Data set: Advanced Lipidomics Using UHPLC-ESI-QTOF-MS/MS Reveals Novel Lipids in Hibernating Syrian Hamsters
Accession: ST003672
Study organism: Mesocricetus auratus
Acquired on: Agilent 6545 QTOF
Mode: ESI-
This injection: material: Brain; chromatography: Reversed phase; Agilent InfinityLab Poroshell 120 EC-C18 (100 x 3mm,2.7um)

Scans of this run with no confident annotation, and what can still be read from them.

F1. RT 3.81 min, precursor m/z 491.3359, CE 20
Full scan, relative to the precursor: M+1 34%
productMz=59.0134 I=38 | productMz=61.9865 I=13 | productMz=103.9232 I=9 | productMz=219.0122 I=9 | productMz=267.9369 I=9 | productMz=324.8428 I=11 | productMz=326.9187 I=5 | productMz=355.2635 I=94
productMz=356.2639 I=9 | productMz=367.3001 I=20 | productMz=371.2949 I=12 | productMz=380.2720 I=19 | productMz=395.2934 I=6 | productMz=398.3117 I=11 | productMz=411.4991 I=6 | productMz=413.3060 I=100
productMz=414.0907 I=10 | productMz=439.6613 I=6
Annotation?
Tentative composition C29H47O6-.
Annotated peaks: 59.0134 C2H3O2- | 355.2635 C24H35O2- | 367.3001 C26H39O- | 371.2949 C25H39O2- | 380.2720 C26H36O2-• | 395.2934 C27H39O2- | 413.3060 C27H41O3-

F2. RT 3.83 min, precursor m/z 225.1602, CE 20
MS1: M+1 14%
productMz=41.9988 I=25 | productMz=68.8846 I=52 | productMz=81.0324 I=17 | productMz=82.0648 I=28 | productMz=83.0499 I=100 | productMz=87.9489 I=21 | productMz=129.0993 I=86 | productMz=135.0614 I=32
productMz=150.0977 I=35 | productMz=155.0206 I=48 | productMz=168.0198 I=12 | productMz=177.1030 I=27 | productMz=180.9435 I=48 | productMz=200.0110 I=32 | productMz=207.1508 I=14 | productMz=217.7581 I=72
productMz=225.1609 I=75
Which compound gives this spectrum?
Likely formula C12H22N2O2 ([M-H]-, ion C12H21N2O2-). Much of the strong signal is not assigned to this ion.

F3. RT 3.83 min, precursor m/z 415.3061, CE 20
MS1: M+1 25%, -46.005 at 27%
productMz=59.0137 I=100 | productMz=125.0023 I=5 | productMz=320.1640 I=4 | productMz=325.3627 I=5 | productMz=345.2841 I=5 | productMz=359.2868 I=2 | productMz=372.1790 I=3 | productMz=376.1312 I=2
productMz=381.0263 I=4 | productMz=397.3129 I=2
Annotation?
Tentative composition C23H43O6-.
Annotated peaks: 59.0137 C2H3O2-

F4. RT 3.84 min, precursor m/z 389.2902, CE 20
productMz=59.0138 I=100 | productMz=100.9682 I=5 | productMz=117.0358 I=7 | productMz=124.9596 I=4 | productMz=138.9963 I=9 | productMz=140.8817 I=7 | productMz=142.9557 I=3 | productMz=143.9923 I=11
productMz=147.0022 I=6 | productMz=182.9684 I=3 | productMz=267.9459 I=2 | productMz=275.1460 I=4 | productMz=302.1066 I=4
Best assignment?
Tentative composition C21H41O6-.
Annotated peaks: 59.0138 C2H3O2-

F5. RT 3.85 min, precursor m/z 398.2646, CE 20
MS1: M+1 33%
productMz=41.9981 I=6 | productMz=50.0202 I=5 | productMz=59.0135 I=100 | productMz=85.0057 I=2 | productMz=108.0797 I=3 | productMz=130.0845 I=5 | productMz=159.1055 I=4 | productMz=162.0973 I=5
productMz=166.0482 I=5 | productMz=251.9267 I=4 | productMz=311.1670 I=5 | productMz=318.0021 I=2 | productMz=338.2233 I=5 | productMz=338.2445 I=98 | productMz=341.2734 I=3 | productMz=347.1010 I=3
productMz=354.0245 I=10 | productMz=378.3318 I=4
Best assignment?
Tentative formulas, best first: C20H36N3O5- (46% of fragment height). Losses from the precursor: C2H4O2 to 338.2445. Fragments with one fitting formula: 59.0135 C2H3O2-.

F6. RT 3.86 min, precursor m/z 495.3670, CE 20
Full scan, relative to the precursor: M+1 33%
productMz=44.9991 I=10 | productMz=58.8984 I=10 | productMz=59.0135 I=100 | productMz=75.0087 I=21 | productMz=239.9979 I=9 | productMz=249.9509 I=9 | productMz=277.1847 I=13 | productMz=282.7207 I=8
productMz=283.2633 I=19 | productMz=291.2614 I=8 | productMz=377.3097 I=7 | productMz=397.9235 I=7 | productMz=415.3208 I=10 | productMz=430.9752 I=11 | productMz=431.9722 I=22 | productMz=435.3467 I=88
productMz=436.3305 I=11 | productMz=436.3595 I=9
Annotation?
Tentative composition C29H51O6-.
Annotated peaks: 44.9991 CHO2- | 59.0135 C2H3O2- | 75.0087 C2H3O3- | 283.2633 C18H35O2- | 415.3208 C27H43O3- | 435.3467 C27H47O4-

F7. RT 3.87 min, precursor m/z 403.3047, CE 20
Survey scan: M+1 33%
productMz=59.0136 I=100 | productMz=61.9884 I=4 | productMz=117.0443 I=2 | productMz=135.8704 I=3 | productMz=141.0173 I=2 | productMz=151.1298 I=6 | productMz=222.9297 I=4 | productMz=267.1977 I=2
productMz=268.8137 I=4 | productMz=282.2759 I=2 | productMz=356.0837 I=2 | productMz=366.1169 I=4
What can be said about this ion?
Tentative formulas, best first: C22H43O6- (26% of fragment height). Fragments with one fitting formula: 59.0136 C2H3O2-.

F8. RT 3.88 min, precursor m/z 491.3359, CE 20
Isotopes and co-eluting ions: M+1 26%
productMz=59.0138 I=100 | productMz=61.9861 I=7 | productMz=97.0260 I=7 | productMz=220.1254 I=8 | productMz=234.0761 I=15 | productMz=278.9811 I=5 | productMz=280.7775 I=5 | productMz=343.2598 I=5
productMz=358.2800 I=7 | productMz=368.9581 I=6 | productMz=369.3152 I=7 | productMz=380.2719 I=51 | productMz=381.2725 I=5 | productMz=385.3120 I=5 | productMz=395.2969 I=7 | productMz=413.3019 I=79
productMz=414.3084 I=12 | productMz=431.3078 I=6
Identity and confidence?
Tentative composition C29H47O6-.
Annotated peaks: 59.0138 C2H3O2- | 369.3152 C26H41O- | 380.2719 C26H36O2-• | 385.3120 C26H41O2-

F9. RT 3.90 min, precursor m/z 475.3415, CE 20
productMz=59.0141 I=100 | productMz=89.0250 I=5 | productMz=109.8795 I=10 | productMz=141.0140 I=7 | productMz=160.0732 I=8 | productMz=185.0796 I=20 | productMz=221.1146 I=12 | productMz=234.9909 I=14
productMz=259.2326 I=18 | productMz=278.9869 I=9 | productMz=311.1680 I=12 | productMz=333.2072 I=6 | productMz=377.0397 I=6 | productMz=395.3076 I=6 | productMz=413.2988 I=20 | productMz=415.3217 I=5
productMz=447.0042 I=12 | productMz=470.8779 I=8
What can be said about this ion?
The ion is C29H47O5-. Much of the strong signal is not assigned to this ion.

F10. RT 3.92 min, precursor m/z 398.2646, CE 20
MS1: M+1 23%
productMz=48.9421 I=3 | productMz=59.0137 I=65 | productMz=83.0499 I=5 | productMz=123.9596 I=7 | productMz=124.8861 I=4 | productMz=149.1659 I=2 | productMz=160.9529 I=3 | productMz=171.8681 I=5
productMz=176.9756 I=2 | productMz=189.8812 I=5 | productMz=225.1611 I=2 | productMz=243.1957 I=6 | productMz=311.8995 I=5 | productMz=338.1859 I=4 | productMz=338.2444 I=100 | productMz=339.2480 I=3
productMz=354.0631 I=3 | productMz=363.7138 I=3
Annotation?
Tentative composition C20H36N3O5-. A better scan would help confirm this.
Annotated peaks: 59.0137 C2H3O2- | 83.0499 C5H7O- | 243.1957 C14H27O3- | 338.2444 C18H32N3O3-

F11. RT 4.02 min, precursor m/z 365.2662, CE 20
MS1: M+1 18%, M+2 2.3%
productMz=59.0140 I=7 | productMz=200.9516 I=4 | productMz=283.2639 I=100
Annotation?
Tentative formulas, best first: C20H36F3O2- (71% of fragment height). Fragments with one fitting formula: 59.0140 C2H3O2-.

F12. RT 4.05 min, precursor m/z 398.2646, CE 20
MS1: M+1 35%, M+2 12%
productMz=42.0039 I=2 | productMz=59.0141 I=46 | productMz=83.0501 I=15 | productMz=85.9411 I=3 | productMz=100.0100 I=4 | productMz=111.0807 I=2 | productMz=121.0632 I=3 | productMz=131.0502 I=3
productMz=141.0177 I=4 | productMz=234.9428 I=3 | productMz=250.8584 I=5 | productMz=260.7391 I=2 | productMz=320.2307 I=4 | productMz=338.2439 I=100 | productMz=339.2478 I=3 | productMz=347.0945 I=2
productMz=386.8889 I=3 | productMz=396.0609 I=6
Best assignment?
Tentative composition C20H36N3O5-.
Annotated peaks: 59.0141 C2H3O2- | 83.0501 C5H7O- | 338.2439 C18H32N3O3-

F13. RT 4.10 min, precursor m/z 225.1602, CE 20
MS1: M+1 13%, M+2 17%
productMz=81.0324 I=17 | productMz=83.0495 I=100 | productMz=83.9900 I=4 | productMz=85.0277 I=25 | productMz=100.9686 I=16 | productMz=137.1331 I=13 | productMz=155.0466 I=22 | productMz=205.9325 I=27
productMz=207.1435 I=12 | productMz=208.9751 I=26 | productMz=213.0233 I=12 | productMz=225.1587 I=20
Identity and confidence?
Tentative composition C12H21N2O2-. Much of the strong signal is not assigned to this ion.

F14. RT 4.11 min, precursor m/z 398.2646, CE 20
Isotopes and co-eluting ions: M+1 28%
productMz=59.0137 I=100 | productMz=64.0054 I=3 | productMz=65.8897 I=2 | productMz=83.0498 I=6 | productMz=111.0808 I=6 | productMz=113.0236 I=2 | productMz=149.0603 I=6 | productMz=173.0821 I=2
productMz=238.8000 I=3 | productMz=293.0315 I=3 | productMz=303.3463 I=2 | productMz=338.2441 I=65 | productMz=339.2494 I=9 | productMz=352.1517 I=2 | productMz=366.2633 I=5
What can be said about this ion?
Tentative composition C20H36N3O5-.
Annotated peaks: 59.0137 C2H3O2- | 83.0498 C5H7O- | 111.0808 C7H11O- | 149.0603 C9H9O2- | 338.2441 C18H32N3O3-

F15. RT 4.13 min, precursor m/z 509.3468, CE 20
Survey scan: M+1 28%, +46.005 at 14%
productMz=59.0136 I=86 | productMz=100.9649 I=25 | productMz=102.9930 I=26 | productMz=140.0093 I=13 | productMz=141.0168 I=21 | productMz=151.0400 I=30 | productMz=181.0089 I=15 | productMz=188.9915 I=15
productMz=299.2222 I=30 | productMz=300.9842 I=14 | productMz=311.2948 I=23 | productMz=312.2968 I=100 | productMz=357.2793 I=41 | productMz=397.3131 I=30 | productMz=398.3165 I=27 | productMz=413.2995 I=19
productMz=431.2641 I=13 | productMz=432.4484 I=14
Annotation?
Tentative composition C29H49O7-.

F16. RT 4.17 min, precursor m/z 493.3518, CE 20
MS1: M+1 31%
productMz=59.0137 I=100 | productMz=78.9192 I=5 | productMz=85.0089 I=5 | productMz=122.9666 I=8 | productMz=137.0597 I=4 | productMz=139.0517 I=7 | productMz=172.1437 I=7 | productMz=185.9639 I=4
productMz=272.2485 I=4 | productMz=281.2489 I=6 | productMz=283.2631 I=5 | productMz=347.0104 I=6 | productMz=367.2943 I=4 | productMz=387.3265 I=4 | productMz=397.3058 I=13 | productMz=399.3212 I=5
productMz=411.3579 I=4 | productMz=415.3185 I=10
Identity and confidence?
Tentative composition C29H49O6-.
Annotated peaks: 59.0137 C2H3O2- | 137.0597 C8H9O2- | 281.2489 C18H33O2- | 283.2631 C18H35O2-

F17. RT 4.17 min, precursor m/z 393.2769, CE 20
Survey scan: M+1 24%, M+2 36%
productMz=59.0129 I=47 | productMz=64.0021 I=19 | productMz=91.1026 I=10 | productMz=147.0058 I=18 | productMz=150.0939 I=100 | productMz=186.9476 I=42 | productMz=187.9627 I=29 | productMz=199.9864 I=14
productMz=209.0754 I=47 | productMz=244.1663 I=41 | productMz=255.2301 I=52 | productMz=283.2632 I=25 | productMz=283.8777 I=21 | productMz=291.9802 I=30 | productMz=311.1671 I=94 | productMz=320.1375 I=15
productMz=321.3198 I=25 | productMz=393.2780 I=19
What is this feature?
Tentative composition C21H42ClO4-. Much of the strong signal is not assigned to this ion.

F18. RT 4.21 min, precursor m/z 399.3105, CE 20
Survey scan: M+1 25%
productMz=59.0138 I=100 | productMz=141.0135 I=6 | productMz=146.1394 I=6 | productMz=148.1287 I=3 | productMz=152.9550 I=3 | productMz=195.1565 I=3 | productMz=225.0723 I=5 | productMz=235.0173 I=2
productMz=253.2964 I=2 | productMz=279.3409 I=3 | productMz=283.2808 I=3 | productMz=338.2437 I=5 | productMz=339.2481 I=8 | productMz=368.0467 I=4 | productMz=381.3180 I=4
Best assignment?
Tentative composition C23H43O5-.
Annotated peaks: 59.0138 C2H3O2-

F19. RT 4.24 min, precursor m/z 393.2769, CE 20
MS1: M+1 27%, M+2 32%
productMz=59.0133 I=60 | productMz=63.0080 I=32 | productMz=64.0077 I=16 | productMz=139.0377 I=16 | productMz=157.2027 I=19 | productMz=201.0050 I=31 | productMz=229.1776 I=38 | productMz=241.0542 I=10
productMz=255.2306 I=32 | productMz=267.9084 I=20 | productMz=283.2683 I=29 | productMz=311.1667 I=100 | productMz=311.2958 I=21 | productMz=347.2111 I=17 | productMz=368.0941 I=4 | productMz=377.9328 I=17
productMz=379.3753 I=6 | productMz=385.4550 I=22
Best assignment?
Tentative composition C21H42ClO4-. Much of the strong signal is not assigned to this ion.

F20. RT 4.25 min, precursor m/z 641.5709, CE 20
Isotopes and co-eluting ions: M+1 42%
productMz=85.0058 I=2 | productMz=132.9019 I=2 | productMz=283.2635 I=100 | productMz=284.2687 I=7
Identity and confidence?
Tentative composition C39H77O6-.
Annotated peaks: 283.2635 C18H35O2-

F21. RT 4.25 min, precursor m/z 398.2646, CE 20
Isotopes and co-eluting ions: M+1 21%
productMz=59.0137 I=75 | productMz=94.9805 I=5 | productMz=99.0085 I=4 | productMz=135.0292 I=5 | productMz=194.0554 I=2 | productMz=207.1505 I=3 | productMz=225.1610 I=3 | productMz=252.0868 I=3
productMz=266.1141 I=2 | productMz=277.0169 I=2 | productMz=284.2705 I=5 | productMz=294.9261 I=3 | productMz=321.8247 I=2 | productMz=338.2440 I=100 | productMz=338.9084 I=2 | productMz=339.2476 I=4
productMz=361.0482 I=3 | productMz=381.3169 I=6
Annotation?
Tentative composition C20H36N3O5-.
Annotated peaks: 59.0137 C2H3O2- | 135.0292 C4H7O5- | 284.2705 C16H34N3O- | 338.2440 C18H32N3O3-

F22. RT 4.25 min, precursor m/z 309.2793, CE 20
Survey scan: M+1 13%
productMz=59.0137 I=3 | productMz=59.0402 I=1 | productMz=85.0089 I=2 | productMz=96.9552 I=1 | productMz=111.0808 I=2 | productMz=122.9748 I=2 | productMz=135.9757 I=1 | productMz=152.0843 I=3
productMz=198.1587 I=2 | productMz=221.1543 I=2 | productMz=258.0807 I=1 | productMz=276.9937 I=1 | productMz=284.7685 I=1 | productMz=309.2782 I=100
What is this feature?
Tentative composition C20H37O2-.

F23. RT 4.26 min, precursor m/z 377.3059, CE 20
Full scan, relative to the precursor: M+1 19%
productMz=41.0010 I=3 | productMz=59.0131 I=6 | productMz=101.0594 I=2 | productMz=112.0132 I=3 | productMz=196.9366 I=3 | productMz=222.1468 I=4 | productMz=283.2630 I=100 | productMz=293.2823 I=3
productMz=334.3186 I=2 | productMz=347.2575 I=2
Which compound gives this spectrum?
Tentative composition C24H41O3-.
Annotated peaks: 59.0131 C2H3O2- | 283.2630 C18H35O2-

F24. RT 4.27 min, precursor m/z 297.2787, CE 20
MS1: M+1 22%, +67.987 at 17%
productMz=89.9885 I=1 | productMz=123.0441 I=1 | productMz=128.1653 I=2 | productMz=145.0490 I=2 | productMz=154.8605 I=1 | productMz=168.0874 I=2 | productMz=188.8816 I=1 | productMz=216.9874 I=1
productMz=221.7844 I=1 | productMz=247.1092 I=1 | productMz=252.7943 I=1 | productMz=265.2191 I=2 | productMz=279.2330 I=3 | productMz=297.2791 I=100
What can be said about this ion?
Tentative composition C19H37O2-. A better scan would help confirm this.

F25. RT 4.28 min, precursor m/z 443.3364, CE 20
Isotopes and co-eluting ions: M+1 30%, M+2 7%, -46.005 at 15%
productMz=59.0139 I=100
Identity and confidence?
Tentative composition C25H47O6-.
Annotated peaks: 59.0139 C2H3O2-
